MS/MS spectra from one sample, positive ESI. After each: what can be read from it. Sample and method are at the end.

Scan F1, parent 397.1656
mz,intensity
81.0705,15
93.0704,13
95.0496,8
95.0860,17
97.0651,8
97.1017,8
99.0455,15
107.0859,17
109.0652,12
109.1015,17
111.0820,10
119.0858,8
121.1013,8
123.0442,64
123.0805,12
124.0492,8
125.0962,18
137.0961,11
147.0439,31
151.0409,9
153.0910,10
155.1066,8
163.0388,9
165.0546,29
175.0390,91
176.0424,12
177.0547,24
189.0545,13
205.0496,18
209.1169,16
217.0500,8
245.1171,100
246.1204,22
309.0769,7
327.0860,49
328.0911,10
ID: Ranked ion formulas (unconfirmed): C23H25O6+ 0.37. Small ions: 155.1066 C9H15O2+, 137.0961 C9H13O+, 123.0442 C7H7O2+, 119.0858 C9H11+, 109.1015 C8H13+, 109.0652 C7H9O+, 107.0859 C8H11+, 97.1017 C7H13+, 97.0651 C6H9O+, 95.0860 C7H11+, 95.0496 C6H7O+, 93.0704 C7H9+, 81.0705 C6H9+. RT 3.9 min.

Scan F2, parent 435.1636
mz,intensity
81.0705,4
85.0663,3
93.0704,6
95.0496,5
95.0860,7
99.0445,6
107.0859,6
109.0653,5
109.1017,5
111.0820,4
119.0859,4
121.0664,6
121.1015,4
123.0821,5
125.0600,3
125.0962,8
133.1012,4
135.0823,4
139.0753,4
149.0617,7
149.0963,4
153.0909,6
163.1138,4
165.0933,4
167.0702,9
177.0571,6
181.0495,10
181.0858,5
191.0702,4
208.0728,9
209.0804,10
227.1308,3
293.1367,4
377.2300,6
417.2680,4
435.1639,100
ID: Tentative composition C22H27O9+. Another ion of the same compound would help confirm this. (p = 0.64). RT 3.9 min.
Peak assignments: 435.1639: C22H27O9+ precursor | 209.0804: C11H13O4+ | 208.0728: C11H12O4+• | 191.0702: C11H11O3+ | 181.0858: C10H13O3+ | 181.0495: C9H9O4+ | 167.0702: C9H11O3+ | 153.0909: C9H13O2+ | 149.0963: C10H13O+ | 139.0753: C8H11O2+ | 133.1012: C10H13+ | 125.0600: C7H9O2+ | 119.0859: C9H11+ | 109.1017: C8H13+ | 109.0653: C7H9O+ | 107.0859: C8H11+ | 99.0445: C5H7O2+ | 95.0860: C7H11+ | 95.0496: C6H7O+ | 93.0704: C7H9+ | 81.0705: C6H9+

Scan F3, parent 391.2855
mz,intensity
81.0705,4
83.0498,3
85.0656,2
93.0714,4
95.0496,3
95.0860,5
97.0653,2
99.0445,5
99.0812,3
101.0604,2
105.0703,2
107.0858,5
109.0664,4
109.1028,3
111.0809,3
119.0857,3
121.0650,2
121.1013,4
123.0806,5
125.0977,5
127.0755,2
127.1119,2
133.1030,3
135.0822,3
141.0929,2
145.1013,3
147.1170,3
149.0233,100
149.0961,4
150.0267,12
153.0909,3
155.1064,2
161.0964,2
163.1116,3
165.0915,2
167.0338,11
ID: C24H39O4+; most likely C24H38O4 as [M+H]+. No structure assigned. Class: Benzene and substituted derivatives. (p = 0.76). RT 4.0 min.
Peak assignments: 167.0338: C8H7O4+ | 149.0233: C8H5O3+ | 107.0858: C8H11+ | 99.0445: C5H7O2+ | 95.0860: C7H11+

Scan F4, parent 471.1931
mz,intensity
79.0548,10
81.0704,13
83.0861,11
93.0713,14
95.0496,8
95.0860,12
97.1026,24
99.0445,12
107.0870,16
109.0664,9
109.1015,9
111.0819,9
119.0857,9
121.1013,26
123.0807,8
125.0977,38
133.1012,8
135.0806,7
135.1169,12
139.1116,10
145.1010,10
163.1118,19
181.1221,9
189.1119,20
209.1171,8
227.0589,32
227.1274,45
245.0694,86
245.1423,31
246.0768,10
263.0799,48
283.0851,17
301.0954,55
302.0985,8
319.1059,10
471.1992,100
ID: Small ions: 163.1118 C11H15O+, 145.1010 C11H13+, 135.1169 C10H15+, 133.1012 C10H13+, 119.0857 C9H11+, 109.1015 C8H13+, 99.0445 C5H7O2+, 95.0860 C7H11+, 95.0496 C6H7O+, 83.0861 C6H11+, 81.0704 C6H9+, 79.0548 C6H7+. RT 4.0 min.

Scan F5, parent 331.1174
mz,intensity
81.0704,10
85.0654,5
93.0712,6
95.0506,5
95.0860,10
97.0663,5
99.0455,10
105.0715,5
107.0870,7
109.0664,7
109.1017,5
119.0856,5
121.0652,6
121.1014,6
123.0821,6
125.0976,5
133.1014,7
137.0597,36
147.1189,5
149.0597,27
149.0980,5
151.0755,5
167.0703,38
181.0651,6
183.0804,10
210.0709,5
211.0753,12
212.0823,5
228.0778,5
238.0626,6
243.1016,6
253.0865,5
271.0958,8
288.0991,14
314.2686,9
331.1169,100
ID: C18H19O6+; most likely C18H18O6 as [M+H]+. No structure assigned. (p = 0.80). RT 4.0 min.
Peak assignments: 331.1169: C18H19O6+ precursor | 288.0991: C16H16O5+• | 271.0958: C16H15O4+ | 253.0865: C16H13O3+ | 243.1016: C15H15O3+ | 238.0626: C15H10O3+• | 228.0778: C14H12O3+• | 212.0823: C14H12O2+• | 211.0753: C14H11O2+ | 183.0804: C13H11O+ | 181.0651: C13H9O+ | 167.0703: C9H11O3+ | 151.0755: C9H11O2+ | 149.0597: C9H9O2+ | 137.0597: C8H9O2+ | 133.1014: C10H13+ | 121.0652: C8H9O+ | 119.0856: C9H11+ | 109.1017: C8H13+ | 95.0860: C7H11+ | 85.0654: C5H9O+ | 81.0704: C6H9+

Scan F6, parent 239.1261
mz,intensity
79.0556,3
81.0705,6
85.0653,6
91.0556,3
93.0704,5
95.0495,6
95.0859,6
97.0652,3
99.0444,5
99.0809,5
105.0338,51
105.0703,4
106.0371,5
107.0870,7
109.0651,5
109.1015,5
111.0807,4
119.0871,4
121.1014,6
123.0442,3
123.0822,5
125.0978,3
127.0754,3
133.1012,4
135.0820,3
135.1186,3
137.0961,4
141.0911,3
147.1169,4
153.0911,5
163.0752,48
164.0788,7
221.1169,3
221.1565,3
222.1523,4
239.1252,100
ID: Small ions: 147.1169 C11H15+, 141.0911 C8H13O2+, 137.0961 C9H13O+, 133.1012 C10H13+, 127.0754 C7H11O2+, 123.0442 C7H7O2+, 111.0807 C7H11O+, 109.1015 C8H13+, 109.0651 C7H9O+, 99.0809 C6H11O+, 99.0444 C5H7O2+, 97.0652 C6H9O+, 95.0859 C7H11+, 85.0653 C5H9O+, 81.0705 C6H9+. RT 4.0 min.

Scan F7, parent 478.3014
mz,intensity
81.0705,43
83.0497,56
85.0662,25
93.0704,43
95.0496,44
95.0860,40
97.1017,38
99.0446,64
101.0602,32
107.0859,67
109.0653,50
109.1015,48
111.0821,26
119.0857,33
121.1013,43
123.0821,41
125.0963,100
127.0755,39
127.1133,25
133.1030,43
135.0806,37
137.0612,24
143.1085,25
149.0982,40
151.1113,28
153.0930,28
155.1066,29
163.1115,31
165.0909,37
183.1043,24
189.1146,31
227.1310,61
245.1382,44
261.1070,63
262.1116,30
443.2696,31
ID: Tentative composition C23H44NO9+. (p = 0.58). RT 4.0 min.
Peak assignments: 245.1382: C12H21O5+ | 227.1310: C15H17NO+• | 189.1146: C12H15NO+• | 183.1043: C13H13N+• | 165.0909: C10H13O2+ | 163.1115: C11H15O+ | 155.1066: C9H15O2+ | 151.1113: C10H15O+ | 127.0755: C7H11O2+ | 119.0857: C9H11+ | 109.1015: C8H13+ | 109.0653: C7H9O+ | 107.0859: C8H11+ | 101.0602: C5H9O2+ | 99.0446: C5H7O2+ | 97.1017: C7H13+ | 95.0860: C7H11+ | 95.0496: C6H7O+ | 93.0704: C7H9+ | 83.0497: C5H7O+ | 81.0705: C6H9+

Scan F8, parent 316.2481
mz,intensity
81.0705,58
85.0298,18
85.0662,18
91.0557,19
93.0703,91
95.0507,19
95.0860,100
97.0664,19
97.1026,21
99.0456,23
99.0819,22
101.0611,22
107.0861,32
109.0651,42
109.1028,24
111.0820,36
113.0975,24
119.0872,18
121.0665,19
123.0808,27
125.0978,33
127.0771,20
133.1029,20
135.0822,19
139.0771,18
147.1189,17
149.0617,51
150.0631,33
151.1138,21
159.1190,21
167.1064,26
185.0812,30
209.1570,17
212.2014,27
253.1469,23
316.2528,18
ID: Composition C17H34NO4+; not identified further. A better scan would help confirm this. RT 4.0 min.

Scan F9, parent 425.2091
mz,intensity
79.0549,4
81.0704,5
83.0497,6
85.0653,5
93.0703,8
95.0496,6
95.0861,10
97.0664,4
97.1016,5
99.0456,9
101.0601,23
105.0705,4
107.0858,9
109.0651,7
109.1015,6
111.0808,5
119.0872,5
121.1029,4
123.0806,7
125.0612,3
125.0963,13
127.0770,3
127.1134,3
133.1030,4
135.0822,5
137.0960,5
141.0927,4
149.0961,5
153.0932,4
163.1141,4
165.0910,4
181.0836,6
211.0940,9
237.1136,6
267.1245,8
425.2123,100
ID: Small ions: 149.0961 C10H13O+, 111.0808 C7H11O+, 109.1015 C8H13+, 109.0651 C7H9O+, 107.0858 C8H11+, 105.0705 C8H9+, 101.0601 C5H9O2+, 97.1016 C7H13+, 95.0861 C7H11+, 95.0496 C6H7O+, 93.0703 C7H9+, 85.0653 C5H9O+, 83.0497 C5H7O+, 81.0704 C6H9+, 79.0549 C6H7+. RT 4.0 min.

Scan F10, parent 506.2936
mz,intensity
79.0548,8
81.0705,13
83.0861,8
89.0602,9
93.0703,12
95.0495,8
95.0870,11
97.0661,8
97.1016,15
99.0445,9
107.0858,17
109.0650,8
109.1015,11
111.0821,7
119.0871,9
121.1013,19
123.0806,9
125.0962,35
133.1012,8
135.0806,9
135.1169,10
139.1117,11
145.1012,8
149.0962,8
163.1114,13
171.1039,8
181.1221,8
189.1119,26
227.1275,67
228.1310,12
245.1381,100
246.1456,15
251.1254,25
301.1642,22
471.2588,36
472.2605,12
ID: Tentative composition C24H44NO10+. (p = 0.56). RT 4.0 min.
Peak assignments: 471.2588: C24H39O9+ | 301.1642: C15H25O6+ | 245.1381: C12H21O5+ | 227.1275: C12H19O4+ | 189.1119: C9H17O4+ | 181.1221: C11H17O2+ | 163.1114: C11H15O+ | 149.0962: C10H13O+ | 145.1012: C11H13+ | 139.1117: C9H15O+ | 135.1169: C10H15+ | 133.1012: C10H13+ | 109.1015: C8H13+ | 109.0650: C7H9O+ | 107.0858: C8H11+ | 99.0445: C5H7O2+ | 97.1016: C7H13+ | 95.0495: C6H7O+ | 93.0703: C7H9+ | 89.0602: C4H9O2+ | 83.0861: C6H11+ | 81.0705: C6H9+ | 79.0548: C6H7+

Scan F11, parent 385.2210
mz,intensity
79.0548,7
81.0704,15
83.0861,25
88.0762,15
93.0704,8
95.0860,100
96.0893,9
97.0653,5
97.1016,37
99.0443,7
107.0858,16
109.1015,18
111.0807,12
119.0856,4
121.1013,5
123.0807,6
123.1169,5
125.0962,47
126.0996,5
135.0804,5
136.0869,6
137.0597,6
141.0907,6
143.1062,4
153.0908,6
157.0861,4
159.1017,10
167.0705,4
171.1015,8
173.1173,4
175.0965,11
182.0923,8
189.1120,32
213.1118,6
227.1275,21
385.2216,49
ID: Tentative composition C20H33O7+. Another ion of the same compound would help confirm this. (p = 0.84). RT 4.0 min.
Peak assignments: 385.2216: C20H33O7+ precursor | 227.1275: C12H19O4+ | 213.1118: C11H17O4+ | 189.1120: C9H17O4+ | 175.0965: C8H15O4+ | 171.1015: C9H15O3+ | 167.0705: C9H11O3+ | 159.1017: C8H15O3+ | 153.0908: C9H13O2+ | 141.0907: C8H13O2+ | 137.0597: C8H9O2+ | 123.1169: C9H15+ | 119.0856: C9H11+ | 111.0807: C7H11O+ | 109.1015: C8H13+ | 107.0858: C8H11+ | 99.0443: C5H7O2+ | 97.1016: C7H13+ | 97.0653: C6H9O+ | 95.0860: C7H11+ | 93.0704: C7H9+ | 83.0861: C6H11+ | 81.0704: C6H9+ | 79.0548: C6H7+

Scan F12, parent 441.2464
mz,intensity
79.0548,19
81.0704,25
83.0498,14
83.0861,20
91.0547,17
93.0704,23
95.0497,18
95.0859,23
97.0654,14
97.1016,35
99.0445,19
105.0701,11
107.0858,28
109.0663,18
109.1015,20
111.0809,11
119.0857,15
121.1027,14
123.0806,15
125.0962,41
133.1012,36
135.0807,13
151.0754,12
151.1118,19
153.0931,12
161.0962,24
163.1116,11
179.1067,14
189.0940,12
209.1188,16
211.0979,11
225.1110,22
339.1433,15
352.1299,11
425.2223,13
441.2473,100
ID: Small ions: 151.1118 C10H15O+, 133.1012 C10H13+, 119.0857 C9H11+, 111.0809 C7H11O+, 109.1015 C8H13+, 107.0858 C8H11+, 105.0701 C8H9+, 99.0445 C5H7O2+, 97.1016 C7H13+, 97.0654 C6H9O+, 95.0859 C7H11+, 95.0497 C6H7O+, 93.0704 C7H9+, 91.0547 C7H7+, 83.0861 C6H11+, 83.0498 C5H7O+, 81.0704 C6H9+, 79.0548 C6H7+. Possible markers: 91.0547 (benzyl or tropylium). RT 4.0 min.

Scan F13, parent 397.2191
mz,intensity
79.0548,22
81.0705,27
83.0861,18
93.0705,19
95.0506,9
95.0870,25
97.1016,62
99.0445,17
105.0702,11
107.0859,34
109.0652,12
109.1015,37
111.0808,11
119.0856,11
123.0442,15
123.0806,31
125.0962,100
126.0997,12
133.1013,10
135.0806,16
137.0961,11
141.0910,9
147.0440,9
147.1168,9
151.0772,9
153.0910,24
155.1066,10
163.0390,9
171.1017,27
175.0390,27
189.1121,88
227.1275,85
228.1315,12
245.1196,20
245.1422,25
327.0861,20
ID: Ranked ion formulas (unconfirmed): C19H34NaO7+ 0.15. Small ions: 171.1017 C9H15O3+, 155.1066 C9H15O2+, 147.1168 C11H15+, 141.0910 C8H13O2+, 137.0961 C9H13O+, 133.1013 C10H13+, 123.0442 C7H7O2+, 119.0856 C9H11+, 111.0808 C7H11O+, 109.1015 C8H13+, 109.0652 C7H9O+, 107.0859 C8H11+, 105.0702 C8H9+, 99.0445 C5H7O2+, 97.1016 C7H13+, 93.0705 C7H9+, 83.0861 C6H11+, 81.0705 C6H9+, 79.0548 C6H7+. RT 4.1 min.

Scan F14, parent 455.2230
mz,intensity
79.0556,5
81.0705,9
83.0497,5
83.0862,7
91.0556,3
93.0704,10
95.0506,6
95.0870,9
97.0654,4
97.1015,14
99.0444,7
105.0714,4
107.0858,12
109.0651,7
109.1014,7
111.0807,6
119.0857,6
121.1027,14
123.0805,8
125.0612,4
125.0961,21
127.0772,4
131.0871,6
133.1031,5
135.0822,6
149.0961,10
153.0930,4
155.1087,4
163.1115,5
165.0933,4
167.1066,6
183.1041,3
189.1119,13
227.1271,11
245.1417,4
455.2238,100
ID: Tentative composition C21H36NaO9+. RT 4.1 min.
Peak assignments: 455.2238: C21H36NaO9+ precursor | 227.1271: C12H19O4+ | 189.1119: C9H17O4+ | 167.1066: C10H15O2+ | 163.1115: C11H15O+ | 149.0961: C10H13O+ | 119.0857: C9H11+ | 111.0807: C7H11O+ | 109.1014: C8H13+ | 109.0651: C7H9O+ | 107.0858: C8H11+ | 99.0444: C5H7O2+ | 97.1015: C7H13+ | 97.0654: C6H9O+ | 93.0704: C7H9+ | 83.0862: C6H11+ | 83.0497: C5H7O+ | 81.0705: C6H9+

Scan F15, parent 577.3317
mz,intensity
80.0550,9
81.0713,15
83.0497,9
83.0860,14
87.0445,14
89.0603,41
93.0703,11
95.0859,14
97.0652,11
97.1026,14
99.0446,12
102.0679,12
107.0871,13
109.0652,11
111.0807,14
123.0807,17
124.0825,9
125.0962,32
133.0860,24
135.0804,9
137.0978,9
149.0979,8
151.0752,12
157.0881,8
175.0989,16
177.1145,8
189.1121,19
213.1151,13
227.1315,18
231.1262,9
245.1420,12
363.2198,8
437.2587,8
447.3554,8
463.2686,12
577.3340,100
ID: Tentative composition C30H50NaO9+. The call may need more than this one scan. (p = 0.65). RT 4.1 min.
Peak assignments: 577.3340: C30H50NaO9+ precursor | 189.1121: C9H17O4+ | 151.0752: C9H11O2+ | 133.0860: C6H13O3+ | 111.0807: C7H11O+ | 109.0652: C7H9O+ | 99.0446: C5H7O2+ | 97.0652: C6H9O+ | 95.0859: C7H11+ | 93.0703: C7H9+ | 89.0603: C4H9O2+ | 87.0445: C4H7O2+ | 83.0860: C6H11+ | 83.0497: C5H7O+

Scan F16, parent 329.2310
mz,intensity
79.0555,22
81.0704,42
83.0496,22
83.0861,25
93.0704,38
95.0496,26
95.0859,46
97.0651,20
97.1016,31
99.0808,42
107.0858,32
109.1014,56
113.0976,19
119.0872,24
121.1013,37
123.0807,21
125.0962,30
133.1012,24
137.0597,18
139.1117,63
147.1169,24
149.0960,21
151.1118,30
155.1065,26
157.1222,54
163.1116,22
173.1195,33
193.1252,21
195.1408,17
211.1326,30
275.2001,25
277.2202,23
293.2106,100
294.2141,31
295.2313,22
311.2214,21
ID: C18H33O5+; most likely C18H32O5 as [M+H]+. No structure assigned. (p = 0.81). RT 4.1 min.
Peak assignments: 311.2214: C18H31O4+ | 293.2106: C18H29O3+ | 275.2001: C18H27O2+ | 211.1326: C12H19O3+ | 163.1116: C11H15O+ | 157.1222: C9H17O2+ | 155.1065: C9H15O2+ | 151.1118: C10H15O+ | 149.0960: C10H13O+ | 147.1169: C11H15+ | 139.1117: C9H15O+ | 137.0597: C8H9O2+ | 133.1012: C10H13+ | 109.1014: C8H13+ | 107.0858: C8H11+ | 99.0808: C6H11O+ | 97.1016: C7H13+ | 97.0651: C6H9O+ | 95.0859: C7H11+ | 95.0496: C6H7O+ | 93.0704: C7H9+ | 83.0861: C6H11+ | 83.0496: C5H7O+ | 81.0704: C6H9+

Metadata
Source: Homo sapiens
MS platform: Q Exactive
Preparation in this study: Prewashed swabs wetted with 50% ethanol; extracts analyzed by data dependent LC-MS/MS on a Q Exactive.
Run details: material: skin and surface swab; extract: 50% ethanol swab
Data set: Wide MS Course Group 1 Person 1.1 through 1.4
